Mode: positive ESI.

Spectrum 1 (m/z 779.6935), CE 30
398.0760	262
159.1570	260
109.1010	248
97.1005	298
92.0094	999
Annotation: Low-mass fragments fit 109.1010 C8H13+, 97.1005 C7H13+. tR 1401 s.

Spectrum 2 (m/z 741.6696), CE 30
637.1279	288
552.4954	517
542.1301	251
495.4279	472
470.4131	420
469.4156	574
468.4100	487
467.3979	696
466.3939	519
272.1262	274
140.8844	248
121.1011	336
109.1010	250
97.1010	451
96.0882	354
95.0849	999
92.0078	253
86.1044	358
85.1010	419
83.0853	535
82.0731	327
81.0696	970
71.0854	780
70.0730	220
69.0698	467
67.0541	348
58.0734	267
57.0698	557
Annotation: Tentative composition C44H89N2O6+. This ion alone may not settle the call. (p = 0.86). tR 1414 s.
Assigned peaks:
  121.1011 C9H13+
  109.1010 C8H13+
  97.1010 C7H13+
  95.0849 C7H11+
  85.1010 C6H13+
  83.0853 C6H11+
  81.0696 C6H9+
  71.0854 C5H11+
  69.0698 C5H9+
  67.0541 C5H7+
  57.0698 C4H9+

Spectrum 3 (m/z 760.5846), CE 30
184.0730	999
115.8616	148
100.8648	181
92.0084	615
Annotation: C42H83NO8P+; most likely C42H82NO8P as [M+H]+. No structure assigned. Class: Glycerophospholipids. (p = 0.81). tR 1428 s.
Assigned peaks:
  184.0730 C5H15NO4P+

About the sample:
Organism or sample type: Mus musculus
MS platform: Thermo Q Exactive Orbitrap
Time: 96 h
Strain: 3T3-L1
Treatment: odd-chain fatty acid mix (FA 15:0, FA 17:0)
Genotype: wild type
Dose: 100 uM
Material: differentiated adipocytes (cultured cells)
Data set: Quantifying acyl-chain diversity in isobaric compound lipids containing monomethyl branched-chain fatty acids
